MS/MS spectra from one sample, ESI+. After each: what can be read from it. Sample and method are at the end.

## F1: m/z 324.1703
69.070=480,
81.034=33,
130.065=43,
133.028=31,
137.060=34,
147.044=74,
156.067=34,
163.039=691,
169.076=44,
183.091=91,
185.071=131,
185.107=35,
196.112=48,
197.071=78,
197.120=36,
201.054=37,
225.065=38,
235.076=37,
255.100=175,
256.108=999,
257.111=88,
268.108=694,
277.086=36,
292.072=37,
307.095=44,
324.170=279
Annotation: [M+H]+ of C19H21N3O2, probably neoechinulin A, C=CC(C)(C)c1[nH]c2ccccc2c1C=C1NC(=O)C(C)NC1=O. Class: Carboxylic acids and derivatives. (p = 0.88). Retention time: 259 s.
Candidates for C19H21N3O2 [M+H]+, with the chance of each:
  neoechinulin A, C=CC(C)(C)c1[nH]c2ccccc2c1C=C1NC(=O)C(C)NC1=O (88%)
  not listed (12%)
Fragment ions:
  m/z 324.170 precursor
  m/z 268.108 C15H14N3O2+ loss of C4H8
  m/z 256.108 C14H14N3O2+ from *c1[nH]c2ccccc2c1C=C1NC(=O)C(C)NC1=O
  m/z 255.100 C14H13N3O2+•
  m/z 197.071 C12H9N2O+ loss of C7H13NO
  m/z 196.112 C14H14N+ loss of C5H8N2O2
  m/z 185.071 C11H9N2O+ loss of C8H13NO
  m/z 183.091 C12H11N2+ loss of C7H11NO2
  m/z 169.076 C11H9N2+ loss of C8H13NO2
  m/z 147.044 C9H7O2+ loss of C10H15N3
  m/z 130.065 C9H8N+ indolylmethyl (quinolinium)
  m/z 69.070 C5H9+ from *C(C)(C)C=C

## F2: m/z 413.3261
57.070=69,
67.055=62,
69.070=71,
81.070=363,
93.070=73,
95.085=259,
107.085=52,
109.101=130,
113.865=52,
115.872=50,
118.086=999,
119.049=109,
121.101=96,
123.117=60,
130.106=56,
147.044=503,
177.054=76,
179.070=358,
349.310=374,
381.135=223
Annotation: Precursor loses CH2O2 + H2O to 349.310. Low-mass fragments fit 123.117 C9H15+, 121.101 C9H13+, 118.086 C5H12NO2+, 109.101 C8H13+, 107.085 C8H11+, 95.085 C7H11+, 93.070 C7H9+, 81.070 C6H9+, 69.070 C5H9+, 67.055 C5H7+, 57.070 C4H9+. Retention time: 297 s.

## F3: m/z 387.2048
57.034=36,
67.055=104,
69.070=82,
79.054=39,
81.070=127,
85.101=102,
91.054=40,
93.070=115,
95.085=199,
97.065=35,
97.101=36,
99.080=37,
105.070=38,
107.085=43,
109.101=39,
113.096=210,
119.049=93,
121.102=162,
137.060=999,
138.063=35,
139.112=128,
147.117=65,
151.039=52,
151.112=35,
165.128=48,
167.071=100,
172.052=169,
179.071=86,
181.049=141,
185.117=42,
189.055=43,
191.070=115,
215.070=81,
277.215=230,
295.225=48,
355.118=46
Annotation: Low-mass fragments fit 167.071 C9H11O3+, 147.117 C11H15+, 139.112 C9H15O+, 121.102 C9H13+, 113.096 C7H13O+, 95.085 C7H11+, 93.070 C7H9+, 85.101 C6H13+, 81.070 C6H9+, 69.070 C5H9+, 67.055 C5H7+. Retention time: 288 s.

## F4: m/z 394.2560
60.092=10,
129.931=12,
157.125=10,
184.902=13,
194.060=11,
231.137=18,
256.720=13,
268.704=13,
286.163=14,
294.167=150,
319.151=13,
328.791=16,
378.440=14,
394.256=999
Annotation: Tentative composition C20H37NNaO5+. (p = 0.55). Retention time: 249 s.
Fragment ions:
  m/z 394.256 precursor
  m/z 294.167 C14H25NNaO4+ loss of C6H12O
  m/z 286.163 C12H25NNaO5+ loss of C8H12

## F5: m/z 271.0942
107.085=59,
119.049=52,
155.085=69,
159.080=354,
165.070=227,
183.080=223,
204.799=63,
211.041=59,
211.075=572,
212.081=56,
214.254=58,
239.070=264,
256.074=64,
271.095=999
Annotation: Low-mass fragments fit 155.085 C12H11+, 107.085 C8H11+. Retention time: 295 s.

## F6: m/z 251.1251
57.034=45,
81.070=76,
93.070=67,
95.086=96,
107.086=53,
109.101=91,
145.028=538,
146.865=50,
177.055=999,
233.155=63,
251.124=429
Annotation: Composition C12H20NaO4+; not identified further. Another ion of the same compound would help confirm this. Some main peaks are unassigned, so the spectrum may be mixed. Retention time: 314 s.

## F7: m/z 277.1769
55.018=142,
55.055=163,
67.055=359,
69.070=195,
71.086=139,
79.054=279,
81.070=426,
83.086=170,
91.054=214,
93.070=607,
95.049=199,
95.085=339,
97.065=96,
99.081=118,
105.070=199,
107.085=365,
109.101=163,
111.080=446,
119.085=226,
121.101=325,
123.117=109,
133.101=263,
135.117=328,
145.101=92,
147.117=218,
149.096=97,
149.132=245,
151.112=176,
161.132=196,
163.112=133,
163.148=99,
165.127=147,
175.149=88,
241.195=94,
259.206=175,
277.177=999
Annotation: Tentative composition C15H26NaO3+. (p = 0.72). Retention time: 280 s.
Fragment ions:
  m/z 277.177 precursor
  m/z 175.149 C13H19+ loss of C2H7NaO3
  m/z 165.127 C11H17O+ loss of C4H9NaO2
  m/z 163.148 C12H19+ loss of C3H7NaO3
  m/z 163.112 C11H15O+ loss of C4H11NaO2
  m/z 161.132 C12H17+ loss of C3H9NaO3
  m/z 151.112 C10H15O+ loss of C5H11NaO2
  m/z 149.132 C11H17+ loss of C4H9NaO3
  m/z 149.096 C10H13O+ loss of C5H13NaO2
  m/z 147.117 C11H15+ loss of C4H11NaO3
  m/z 145.101 C11H13+ loss of C4H13NaO3
  m/z 135.117 C10H15+ loss of C5H11NaO3
  m/z 133.101 C10H13+ loss of C5H13NaO3
  m/z 123.117 C9H15+ loss of C6H11NaO3
  m/z 121.101 C9H13+ loss of C6H13NaO3
  m/z 119.085 C9H11+ loss of C6H15NaO3
  m/z 111.080 C7H11O+ loss of C8H15NaO2
  m/z 109.101 C8H13+ loss of C7H13NaO3
  m/z 107.085 C8H11+ loss of C7H15NaO3
  m/z 105.070 C8H9+ loss of C7H17NaO3
  m/z 99.081 C6H11O+ loss of C9H15NaO2
  m/z 97.065 C6H9O+ loss of C9H17NaO2
  m/z 95.085 C7H11+ loss of C8H15NaO3
  m/z 95.049 C6H7O+ loss of C9H19NaO2
  m/z 93.070 C7H9+ loss of C8H17NaO3
  m/z 91.054 C7H7+ loss of C8H19NaO3
  m/z 83.086 C6H11+ loss of C9H15NaO3
  m/z 81.070 C6H9+ loss of C9H17NaO3
  m/z 79.054 C6H7+ loss of C9H19NaO3
  m/z 71.086 C5H11+
  m/z 69.070 C5H9+
  m/z 67.055 C5H7+
  m/z 55.055 C4H7+
  m/z 55.018 C3H3O+

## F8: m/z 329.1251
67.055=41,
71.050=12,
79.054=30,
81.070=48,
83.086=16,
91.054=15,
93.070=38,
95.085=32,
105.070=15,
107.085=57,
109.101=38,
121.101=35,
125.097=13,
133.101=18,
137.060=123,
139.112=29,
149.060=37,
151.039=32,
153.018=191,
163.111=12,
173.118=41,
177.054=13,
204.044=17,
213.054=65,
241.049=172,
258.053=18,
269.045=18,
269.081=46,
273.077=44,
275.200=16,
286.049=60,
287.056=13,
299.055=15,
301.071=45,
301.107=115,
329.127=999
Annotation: Low-mass fragments fit 173.118 C9H17O3+, 139.112 C9H15O+, 137.060 C8H9O2+, 133.101 C10H13+, 125.097 C8H13O+, 121.101 C9H13+, 109.101 C8H13+, 107.085 C8H11+, 105.070 C8H9+, 95.085 C7H11+, 93.070 C7H9+, 91.054 C7H7+, 83.086 C6H11+, 81.070 C6H9+, 79.054 C6H7+, 71.050 C4H7O+, 67.055 C5H7+. Retention time: 266 s.

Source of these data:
Source given for the study: C57BL/6N
MS platform: Q Exactive
Latitude and longitude as deposited: 42.06 N, 87.67 W
Extract: methanol-water (1:1)
Method: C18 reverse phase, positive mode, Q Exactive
Time: post stress
Material: rodent bedding
Project: ONR Primary - Stool
Keywords: sleep, GNPS, ONR, Stool, Metabolomics
